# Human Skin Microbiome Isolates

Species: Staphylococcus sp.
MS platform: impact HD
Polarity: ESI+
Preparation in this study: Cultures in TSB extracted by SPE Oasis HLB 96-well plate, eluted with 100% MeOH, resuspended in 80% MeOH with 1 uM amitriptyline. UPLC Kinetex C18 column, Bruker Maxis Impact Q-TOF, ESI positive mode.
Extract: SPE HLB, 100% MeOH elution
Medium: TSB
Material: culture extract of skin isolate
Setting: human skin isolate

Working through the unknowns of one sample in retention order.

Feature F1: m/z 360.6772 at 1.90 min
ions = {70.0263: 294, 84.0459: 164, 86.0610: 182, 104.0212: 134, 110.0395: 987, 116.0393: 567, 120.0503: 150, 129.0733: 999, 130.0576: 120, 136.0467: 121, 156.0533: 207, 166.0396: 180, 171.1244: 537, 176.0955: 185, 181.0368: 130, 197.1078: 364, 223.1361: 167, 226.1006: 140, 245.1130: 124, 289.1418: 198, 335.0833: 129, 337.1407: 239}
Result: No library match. No confident formula.

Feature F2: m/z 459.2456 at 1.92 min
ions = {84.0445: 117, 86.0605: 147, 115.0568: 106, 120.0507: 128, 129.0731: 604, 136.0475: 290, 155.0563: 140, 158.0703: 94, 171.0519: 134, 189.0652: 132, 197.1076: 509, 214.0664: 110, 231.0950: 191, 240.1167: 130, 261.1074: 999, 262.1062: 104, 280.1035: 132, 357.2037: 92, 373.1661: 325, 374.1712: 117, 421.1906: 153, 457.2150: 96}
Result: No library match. No confident formula. Small ions: 86.0605 C4H8NO+, 84.0445 C4H6NO+.

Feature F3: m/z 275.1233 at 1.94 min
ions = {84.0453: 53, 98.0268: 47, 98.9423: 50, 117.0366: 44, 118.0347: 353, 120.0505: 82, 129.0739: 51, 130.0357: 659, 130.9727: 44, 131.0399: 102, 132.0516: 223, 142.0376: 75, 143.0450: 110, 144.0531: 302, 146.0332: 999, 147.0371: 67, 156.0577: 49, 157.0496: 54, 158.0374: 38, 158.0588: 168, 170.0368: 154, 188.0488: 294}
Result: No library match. No confident formula. Small ions: 157.0496 C7H9O4+, 143.0450 C5H7N2O3+.

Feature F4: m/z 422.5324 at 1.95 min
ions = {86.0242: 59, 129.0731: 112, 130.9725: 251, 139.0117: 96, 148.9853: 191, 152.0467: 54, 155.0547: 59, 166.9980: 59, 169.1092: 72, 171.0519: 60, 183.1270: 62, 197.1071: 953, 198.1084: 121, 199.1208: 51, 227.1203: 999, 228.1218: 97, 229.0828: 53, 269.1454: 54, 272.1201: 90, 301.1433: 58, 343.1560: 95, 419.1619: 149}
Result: Reads as inorganic or metal-containing ion. This scan alone may not settle the call. Confidence 0.78.

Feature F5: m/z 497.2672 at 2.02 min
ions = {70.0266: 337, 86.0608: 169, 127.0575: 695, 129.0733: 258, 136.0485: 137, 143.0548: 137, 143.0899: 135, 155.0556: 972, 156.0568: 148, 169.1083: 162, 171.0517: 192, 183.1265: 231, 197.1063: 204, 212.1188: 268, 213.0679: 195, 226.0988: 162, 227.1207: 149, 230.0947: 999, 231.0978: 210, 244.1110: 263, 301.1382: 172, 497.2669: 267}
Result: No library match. No confident formula. Small ions: 169.1083 C7H13N4O+.

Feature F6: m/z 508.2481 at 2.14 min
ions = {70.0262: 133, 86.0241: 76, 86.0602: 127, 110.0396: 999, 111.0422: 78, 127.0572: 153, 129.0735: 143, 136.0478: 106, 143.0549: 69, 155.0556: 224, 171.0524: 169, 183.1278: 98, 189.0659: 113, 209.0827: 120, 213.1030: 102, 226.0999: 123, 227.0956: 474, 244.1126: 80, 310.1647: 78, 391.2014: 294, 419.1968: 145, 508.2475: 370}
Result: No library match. No confident formula. Small ions: 86.0602 C4H8NO+, 86.0241 C3H4NO2+.

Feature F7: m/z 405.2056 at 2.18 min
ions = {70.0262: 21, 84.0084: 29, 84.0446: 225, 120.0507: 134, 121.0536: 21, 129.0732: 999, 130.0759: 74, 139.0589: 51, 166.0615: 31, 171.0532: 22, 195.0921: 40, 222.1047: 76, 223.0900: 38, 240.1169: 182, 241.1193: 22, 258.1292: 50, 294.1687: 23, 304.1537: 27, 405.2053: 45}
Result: Likely magnesium adduct ion: MgC14H34N2O8Na+. Confidence 0.58.

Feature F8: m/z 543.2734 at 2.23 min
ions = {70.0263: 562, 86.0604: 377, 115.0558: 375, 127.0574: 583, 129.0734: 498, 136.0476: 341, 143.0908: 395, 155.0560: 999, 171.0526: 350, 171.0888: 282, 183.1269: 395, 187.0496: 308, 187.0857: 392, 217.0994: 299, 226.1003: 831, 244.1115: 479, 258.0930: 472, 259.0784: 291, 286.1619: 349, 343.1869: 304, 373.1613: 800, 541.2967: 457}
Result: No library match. No confident formula. Small ions: 86.0604 C4H8NO+.

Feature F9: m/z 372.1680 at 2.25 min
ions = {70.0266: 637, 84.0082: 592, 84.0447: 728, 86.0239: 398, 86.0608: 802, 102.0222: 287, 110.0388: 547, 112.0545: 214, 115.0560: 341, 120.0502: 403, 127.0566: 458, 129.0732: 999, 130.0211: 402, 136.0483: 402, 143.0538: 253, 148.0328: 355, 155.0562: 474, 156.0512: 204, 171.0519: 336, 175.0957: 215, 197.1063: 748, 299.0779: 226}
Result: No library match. No confident formula. Small ions: 86.0239 C3H4NO2+, 84.0447 C4H6NO+, 84.0082 C3H2NO2+. Commonly read as 84.0447 (glutamate or glutamine fragment), though other structures fit.

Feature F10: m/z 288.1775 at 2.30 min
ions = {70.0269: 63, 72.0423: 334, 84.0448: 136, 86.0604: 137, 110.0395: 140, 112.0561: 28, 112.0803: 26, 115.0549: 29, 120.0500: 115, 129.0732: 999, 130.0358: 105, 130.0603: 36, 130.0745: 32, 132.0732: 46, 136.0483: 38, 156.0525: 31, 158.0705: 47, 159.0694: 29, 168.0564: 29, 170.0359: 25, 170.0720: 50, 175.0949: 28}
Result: Likely magnesium adduct ion: MgC13H28O5+. Confidence 0.64.

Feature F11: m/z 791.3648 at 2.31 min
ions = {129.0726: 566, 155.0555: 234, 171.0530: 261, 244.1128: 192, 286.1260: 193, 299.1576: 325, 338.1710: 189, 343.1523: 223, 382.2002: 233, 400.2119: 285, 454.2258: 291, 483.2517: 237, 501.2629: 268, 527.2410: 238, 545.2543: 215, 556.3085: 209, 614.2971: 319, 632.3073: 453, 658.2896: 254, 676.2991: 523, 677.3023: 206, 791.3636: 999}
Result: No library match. No confident formula.

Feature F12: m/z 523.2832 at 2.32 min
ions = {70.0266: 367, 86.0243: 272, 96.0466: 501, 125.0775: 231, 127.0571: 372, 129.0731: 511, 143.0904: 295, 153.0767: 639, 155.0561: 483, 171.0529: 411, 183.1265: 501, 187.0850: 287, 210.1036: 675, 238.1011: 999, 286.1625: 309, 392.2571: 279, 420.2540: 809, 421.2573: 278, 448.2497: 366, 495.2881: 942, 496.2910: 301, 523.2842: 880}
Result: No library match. No confident formula. Losses from the precursor: CO to 495.2881, C2H5NO2 to 448.2497. Small ions: 153.0767 C6H9N4O+.

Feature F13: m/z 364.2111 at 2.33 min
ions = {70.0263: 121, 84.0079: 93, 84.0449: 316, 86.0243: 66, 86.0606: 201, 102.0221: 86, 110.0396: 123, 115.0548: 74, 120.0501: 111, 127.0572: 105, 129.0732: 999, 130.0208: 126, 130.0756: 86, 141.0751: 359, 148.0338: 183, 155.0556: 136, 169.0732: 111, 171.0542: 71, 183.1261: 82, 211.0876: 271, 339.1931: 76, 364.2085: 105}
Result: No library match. No confident formula. Small ions: 115.0548 C9H7+, 86.0606 C4H8NO+, 84.0449 C4H6NO+, 84.0079 C3H2NO2+. Commonly read as 84.0449 (glutamate or glutamine fragment), though other structures fit.

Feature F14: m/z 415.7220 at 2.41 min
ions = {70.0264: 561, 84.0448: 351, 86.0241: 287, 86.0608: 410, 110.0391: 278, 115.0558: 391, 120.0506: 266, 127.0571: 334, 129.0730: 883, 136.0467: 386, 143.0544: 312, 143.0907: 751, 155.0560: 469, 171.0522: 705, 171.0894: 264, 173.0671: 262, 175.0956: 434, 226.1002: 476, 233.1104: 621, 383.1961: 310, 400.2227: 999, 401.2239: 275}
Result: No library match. No confident formula. Small ions: 86.0241 C3H4NO2+, 84.0448 C4H6NO+. Commonly read as 84.0448 (glutamate or glutamine fragment), though other structures fit.

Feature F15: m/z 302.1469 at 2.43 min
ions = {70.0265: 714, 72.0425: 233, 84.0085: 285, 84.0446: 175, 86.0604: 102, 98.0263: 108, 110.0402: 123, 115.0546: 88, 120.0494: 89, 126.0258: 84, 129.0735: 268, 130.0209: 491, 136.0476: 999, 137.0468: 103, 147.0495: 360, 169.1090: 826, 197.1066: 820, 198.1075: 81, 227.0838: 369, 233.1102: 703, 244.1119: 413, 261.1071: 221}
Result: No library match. No confident formula. Small ions: 115.0546 C9H7+, 86.0604 C4H8NO+, 84.0446 C4H6NO+, 84.0085 C3H2NO2+. Commonly read as 84.0446 (glutamate or glutamine fragment), though other structures fit.

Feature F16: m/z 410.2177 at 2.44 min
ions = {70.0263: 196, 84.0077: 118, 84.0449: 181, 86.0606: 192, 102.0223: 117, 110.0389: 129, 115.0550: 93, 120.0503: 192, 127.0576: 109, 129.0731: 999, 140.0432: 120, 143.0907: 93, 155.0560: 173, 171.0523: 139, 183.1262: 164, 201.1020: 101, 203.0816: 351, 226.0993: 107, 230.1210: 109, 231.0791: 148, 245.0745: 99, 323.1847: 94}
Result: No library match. No confident formula. Small ions: 84.0449 C4H6NO+, 84.0077 C3H2NO2+. Commonly read as 84.0449 (glutamate or glutamine fragment), though other structures fit.

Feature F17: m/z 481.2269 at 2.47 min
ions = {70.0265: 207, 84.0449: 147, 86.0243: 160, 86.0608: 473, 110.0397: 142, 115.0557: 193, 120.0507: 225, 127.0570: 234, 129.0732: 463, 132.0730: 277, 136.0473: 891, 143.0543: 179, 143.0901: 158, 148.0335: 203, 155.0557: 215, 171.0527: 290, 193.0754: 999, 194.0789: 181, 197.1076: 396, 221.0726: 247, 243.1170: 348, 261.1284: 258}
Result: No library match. No confident formula. Small ions: 84.0449 C4H6NO+.

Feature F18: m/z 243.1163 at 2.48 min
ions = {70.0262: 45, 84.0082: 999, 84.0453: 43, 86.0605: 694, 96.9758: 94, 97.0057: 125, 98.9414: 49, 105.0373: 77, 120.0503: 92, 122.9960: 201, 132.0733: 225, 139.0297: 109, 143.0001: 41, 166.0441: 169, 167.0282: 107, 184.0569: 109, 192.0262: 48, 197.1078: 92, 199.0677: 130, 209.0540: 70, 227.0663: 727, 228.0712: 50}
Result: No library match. No confident formula. Small ions: 86.0605 C4H8NO+, 84.0082 C3H2NO2+.

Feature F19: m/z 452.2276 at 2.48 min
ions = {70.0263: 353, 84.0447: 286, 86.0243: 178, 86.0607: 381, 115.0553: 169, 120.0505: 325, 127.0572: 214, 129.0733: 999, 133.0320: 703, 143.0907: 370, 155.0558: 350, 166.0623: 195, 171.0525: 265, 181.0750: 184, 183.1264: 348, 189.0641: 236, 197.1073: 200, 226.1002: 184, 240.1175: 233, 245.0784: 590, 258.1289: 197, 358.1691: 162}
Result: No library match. No confident formula. Small ions: 84.0447 C4H6NO+. Commonly read as 84.0447 (glutamate or glutamine fragment), though other structures fit.

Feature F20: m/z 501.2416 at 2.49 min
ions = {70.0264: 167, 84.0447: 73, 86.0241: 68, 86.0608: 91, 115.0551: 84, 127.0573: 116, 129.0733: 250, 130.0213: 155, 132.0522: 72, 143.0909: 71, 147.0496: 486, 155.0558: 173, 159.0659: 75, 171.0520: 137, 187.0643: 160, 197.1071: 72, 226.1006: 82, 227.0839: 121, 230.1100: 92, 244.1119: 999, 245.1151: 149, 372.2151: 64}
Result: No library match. No confident formula. Small ions: 86.0241 C3H4NO2+, 84.0447 C4H6NO+.

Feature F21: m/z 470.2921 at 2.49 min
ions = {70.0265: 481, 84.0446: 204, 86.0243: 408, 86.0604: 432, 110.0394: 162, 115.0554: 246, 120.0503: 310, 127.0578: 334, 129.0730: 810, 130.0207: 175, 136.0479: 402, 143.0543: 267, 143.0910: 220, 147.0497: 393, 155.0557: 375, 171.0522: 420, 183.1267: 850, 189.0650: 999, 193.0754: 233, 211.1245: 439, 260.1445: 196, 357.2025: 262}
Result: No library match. No confident formula. Small ions: 86.0604 C4H8NO+, 84.0446 C4H6NO+. Commonly read as 84.0446 (glutamate or glutamine fragment), though other structures fit.

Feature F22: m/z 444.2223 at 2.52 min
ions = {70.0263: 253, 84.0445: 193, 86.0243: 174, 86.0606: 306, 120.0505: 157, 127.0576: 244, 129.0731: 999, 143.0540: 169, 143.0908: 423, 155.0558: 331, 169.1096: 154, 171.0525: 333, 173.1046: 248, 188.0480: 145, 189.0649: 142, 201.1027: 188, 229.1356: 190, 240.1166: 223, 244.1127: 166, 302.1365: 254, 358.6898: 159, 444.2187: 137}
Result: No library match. No confident formula. Small ions: 86.0606 C4H8NO+, 84.0445 C4H6NO+. Commonly read as 84.0445 (glutamate or glutamine fragment), though other structures fit.
